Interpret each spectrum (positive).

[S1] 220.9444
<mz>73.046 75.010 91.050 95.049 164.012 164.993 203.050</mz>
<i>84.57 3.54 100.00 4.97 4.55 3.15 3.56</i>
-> Reads as siloxane background ion. This scan alone may not settle the call. Confidence 0.93. Retention time: 533 s.

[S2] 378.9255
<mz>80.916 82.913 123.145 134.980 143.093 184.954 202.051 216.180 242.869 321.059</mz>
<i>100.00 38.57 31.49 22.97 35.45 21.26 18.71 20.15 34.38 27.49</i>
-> Reads as inorganic or metal-containing ion. This scan alone may not settle the call. Confidence 0.78. Retention time: 533 s.

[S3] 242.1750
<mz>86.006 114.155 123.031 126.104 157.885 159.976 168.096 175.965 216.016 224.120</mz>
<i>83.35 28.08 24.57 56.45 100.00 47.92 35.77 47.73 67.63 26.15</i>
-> Best ion formula, uncertain: C13H24NO3+. Much of the strong signal is not assigned to this ion. Retention time: 533 s.

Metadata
Species: Homo sapiens
Instrument: Orbitrap Eclipse
Preparation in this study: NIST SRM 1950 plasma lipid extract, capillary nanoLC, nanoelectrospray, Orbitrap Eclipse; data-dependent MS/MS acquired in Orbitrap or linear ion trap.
Method: MS/MS in quadrupole linear ion trap
Material: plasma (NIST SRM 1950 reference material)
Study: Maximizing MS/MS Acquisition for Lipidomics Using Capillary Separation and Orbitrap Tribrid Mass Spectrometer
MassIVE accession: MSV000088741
